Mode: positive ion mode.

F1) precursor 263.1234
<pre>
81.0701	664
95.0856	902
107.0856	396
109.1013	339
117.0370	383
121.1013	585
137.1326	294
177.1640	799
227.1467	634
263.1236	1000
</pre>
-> Best ion formula, uncertain: C13H24ClOS+. Observed at 8.9 min.
Peak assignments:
  81.0701 C6H9+
  95.0856 C7H11+
  107.0856 C8H11+
  109.1013 C8H13+
  117.0370 C5H9OS+
  121.1013 C9H13+
  137.1326 C10H17+
  177.1640 C13H21+ (loss of H3ClOS)
  227.1467 C13H23OS+ (loss of HCl)
  263.1236 C13H24ClOS+ precursor

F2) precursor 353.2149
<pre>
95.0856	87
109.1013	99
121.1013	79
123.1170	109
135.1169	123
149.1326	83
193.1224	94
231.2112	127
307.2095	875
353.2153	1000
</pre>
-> C20H33O3S+; most likely C20H32O3S as [M+H]+. No structure assigned. Observed at 8.9 min.
Peak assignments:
  95.0856 C7H11+
  109.1013 C8H13+
  121.1013 C9H13+
  123.1170 C9H15+
  135.1169 C10H15+
  149.1326 C11H17+
  193.1224 C12H17O2+
  231.2112 C17H27+
  307.2095 C19H31OS+ (loss of CH2O2)
  353.2153 C20H33O3S+ precursor

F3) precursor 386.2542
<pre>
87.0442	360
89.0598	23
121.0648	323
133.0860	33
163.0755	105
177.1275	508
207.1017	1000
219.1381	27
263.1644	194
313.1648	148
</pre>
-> Likely Cc1cc(CCC(=O)OCCOCCOCCO)cc(C(C)(C)C)c1O (C20H32O6, [M+NH4]+). Observed at 8.9 min.
Peak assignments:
  87.0442 C4H7O2+
  121.0648 C8H9O+
  163.0755 C10H11O2+
  177.1275 C12H17O+ (*Cc1cc(C)c(O)c(C(C)(C)C)c1)
  207.1017 C12H15O3+
  313.1648 C16H25O6+ (*c1cc(CCC(=O)OCCOCCOCCO)cc(C)c1O)
Chance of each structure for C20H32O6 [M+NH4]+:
  Cc1cc(CCC(=O)OCCOCCOCCO)cc(C(C)(C)C)c1O 80%
  other 20%

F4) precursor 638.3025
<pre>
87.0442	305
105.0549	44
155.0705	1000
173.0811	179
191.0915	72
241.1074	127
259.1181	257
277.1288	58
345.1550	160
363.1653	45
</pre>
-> Likely CC(O)CC(=O)OC(C)CC(=O)OC(C)CC(=O)OC(C)CC(=O)OC(C)CC(=O)OC(C)CC(=O)OC(C)CC(=O)O (C28H44O15, [M+NH4]+). Observed at 8.9 min.
Peak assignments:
  87.0442 C4H7O2+
  105.0549 C4H9O3+
  155.0705 C8H11O3+
  173.0811 C8H13O4+
  191.0915 C8H15O5+
  241.1074 C12H17O5+
  259.1181 C12H19O6+
  277.1288 C12H21O7+
  345.1550 C16H25O8+
  363.1653 C16H27O9+
Chance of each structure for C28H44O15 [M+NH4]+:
  CC(O)CC(=O)OC(C)CC(=O)OC(C)CC(=O)OC(C)CC(=O)OC(C)CC(=O)OC(C)CC(=O)OC(C)CC(=O)O 75%
  other 25%

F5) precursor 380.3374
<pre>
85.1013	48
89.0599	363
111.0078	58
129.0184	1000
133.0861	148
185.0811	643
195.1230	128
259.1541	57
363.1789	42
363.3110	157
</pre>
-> The ion is C20H46NO5+. Observed at 9.0 min.

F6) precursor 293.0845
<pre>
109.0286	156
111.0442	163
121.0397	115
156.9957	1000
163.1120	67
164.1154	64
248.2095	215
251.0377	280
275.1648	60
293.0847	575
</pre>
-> [M+H]+ of C15H16O4S; best candidate, uncertain: 4-((4-Isopropoxyphenyl)sulfonyl)phenol, CC(C)Oc1ccc(S(=O)(=O)c2ccc(O)cc2)cc1. Observed at 9.0 min.
Peak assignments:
  109.0286 C6H5O2+
  111.0442 C6H7O2+
  156.9957 C6H5O3S+
  163.1120 C11H15O+
  251.0377 C12H11O4S+ (loss of C3H6)
  293.0847 C15H17O4S+ precursor
Chance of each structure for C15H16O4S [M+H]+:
  4-((4-Isopropoxyphenyl)sulfonyl)phenol, CC(C)Oc1ccc(S(=O)(=O)c2ccc(O)cc2)cc1 53%
  other 47%

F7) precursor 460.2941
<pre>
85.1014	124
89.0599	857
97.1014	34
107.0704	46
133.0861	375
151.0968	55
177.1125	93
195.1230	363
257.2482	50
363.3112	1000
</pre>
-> [M+NH4]+ of C20H42O8S; probably CCCCCCCCCCCCOCCOCCOCCOCCOS(=O)(=O)O or a near isomer. Observed at 9.0 min.
Peak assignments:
  85.1014 C6H13+
  89.0599 C4H9O2+
  107.0704 C4H11O3+
  133.0861 C6H13O3+
  151.0968 C6H15O4+
  177.1125 C8H17O4+
  195.1230 C8H19O5+
  257.2482 C16H33O2+
  363.3112 C20H43O5+ (loss of H3NO3S)
Chance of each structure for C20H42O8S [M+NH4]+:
  CCCCCCCCCCCCOCCOCCOCCOCCOS(=O)(=O)O 75%
  other 25%

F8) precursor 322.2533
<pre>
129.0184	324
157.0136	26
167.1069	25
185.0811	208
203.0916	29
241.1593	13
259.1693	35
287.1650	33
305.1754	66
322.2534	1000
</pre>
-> Formula: undetermined. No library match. Observed at 9.0 min.

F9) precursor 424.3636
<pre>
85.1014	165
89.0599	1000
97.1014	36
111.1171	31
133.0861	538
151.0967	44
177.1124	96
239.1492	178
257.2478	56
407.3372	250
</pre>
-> [M+NH4]+ of C22H46O6; probably Laureth-5, CCCCCCCCCCCCOCCOCCOCCOCCOCCO or a near isomer. Class: Organooxygen compounds. Observed at 9.1 min.
Peak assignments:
  85.1014 C6H13+
  151.0967 C6H15O4+
  239.1492 C10H23O6+
  407.3372 C22H47O6+ (loss of NH3)
Chance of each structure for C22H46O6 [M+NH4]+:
  Laureth-5, CCCCCCCCCCCCOCCOCCOCCOCCOCCO 82%
  other 18%

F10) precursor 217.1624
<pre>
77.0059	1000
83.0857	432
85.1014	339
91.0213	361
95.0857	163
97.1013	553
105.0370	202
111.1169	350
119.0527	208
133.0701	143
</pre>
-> Tentative formulas, best first: C12H25OS+ (87% of fragment height). The first would be C12H24OS as [M+H]+. Under C12H25OS+: peaks explained: 119.0527 C5H11OS+, 111.1169 C8H15+, 105.0370 C4H9OS+, 97.1013 C7H13+, 95.0857 C7H11+, 91.0213 C3H7OS+, 85.1014 C6H13+, 83.0857 C6H11+, 77.0059 C2H5OS+. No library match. Observed at 9.3 min.

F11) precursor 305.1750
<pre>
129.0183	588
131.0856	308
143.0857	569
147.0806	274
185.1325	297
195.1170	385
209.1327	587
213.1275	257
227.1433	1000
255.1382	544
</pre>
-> The ion is C18H25O4+. A better scan would help confirm this. Observed at 9.3 min.
Peak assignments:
  129.0183 C5H5O4+
  131.0856 C10H11+
  143.0857 C11H11+
  147.0806 C10H11O+
  185.1325 C14H17+
  195.1170 C15H15+
  209.1327 C16H17+ (loss of C2H8O4)
  213.1275 C15H17O+ (loss of C3H8O3)
  227.1433 C16H19O+ (loss of C2H6O3)
  255.1382 C17H19O2+ (loss of CH6O2)

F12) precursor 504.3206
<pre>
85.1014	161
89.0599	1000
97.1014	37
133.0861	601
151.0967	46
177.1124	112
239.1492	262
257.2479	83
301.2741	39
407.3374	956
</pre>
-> [M+NH4]+ of C22H46O9S; probably C12-alkyl-5-ethoxy-sulfate, CCCCCCCCCCCCOCCOCCOCCOCCOCCOS(=O)(=O)O or a near isomer. Observed at 9.3 min.
Peak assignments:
  85.1014 C6H13+
  89.0599 C4H9O2+
  133.0861 C6H13O3+
  151.0967 C6H15O4+
  177.1124 C8H17O4+
  239.1492 C10H23O6+
  257.2479 C16H33O2+
  407.3374 C22H47O6+ (loss of H3NO3S)
Chance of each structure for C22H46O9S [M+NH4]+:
  C12-alkyl-5-ethoxy-sulfate, CCCCCCCCCCCCOCCOCCOCCOCCOCCOS(=O)(=O)O 74%
  other 26%

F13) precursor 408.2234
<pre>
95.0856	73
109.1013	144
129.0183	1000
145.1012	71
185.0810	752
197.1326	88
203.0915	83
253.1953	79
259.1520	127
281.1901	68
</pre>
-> [M+NH4]+ of C18H30O9; a weak lead is CCCCOC(=O)CC(O)(CC(=O)OCC(=O)OCC)C(=O)OCCCC or something close to it. Observed at 9.4 min.
Peak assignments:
  95.0856 C7H11+
  109.1013 C8H13+
  129.0183 C5H5O4+
  145.1012 C11H13+
  185.0810 C9H13O4+
  197.1326 C15H17+
  203.0915 C9H15O5+

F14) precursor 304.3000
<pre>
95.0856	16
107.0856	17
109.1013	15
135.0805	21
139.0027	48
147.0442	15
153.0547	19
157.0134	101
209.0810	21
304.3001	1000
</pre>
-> Best ion formula, uncertain: C21H38N+. This spectrum alone may not be enough to confirm it. Observed at 9.4 min.

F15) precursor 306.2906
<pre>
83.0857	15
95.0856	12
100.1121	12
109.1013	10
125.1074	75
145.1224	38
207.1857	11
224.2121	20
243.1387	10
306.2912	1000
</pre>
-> Best ion formula, uncertain: C19H36N3+. Observed at 9.4 min.
Peak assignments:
  83.0857 C6H11+
  95.0856 C7H11+
  100.1121 C6H14N+
  109.1013 C8H13+
  125.1074 C7H13N2+
  207.1857 C13H23N2+ (loss of C6H13N)
  224.2121 C13H26N3+ (loss of C6H10)
  306.2912 C19H36N3+ precursor
Chance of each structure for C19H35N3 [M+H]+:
  1,2,3-tricyclohexylguanidine, C1CCC(N=C(NC2CCCCC2)NC2CCCCC2)CC1 29%
  other 71%

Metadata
Source given for the study: environmental samples
MS platform: Q Exactive
Study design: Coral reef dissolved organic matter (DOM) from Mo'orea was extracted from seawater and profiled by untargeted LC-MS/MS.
Material: seawater DOM (PPL extract)
Setting: coral reef, Mo'orea
Method: Q Exactive LC-MS/MS, PPL extract
Study: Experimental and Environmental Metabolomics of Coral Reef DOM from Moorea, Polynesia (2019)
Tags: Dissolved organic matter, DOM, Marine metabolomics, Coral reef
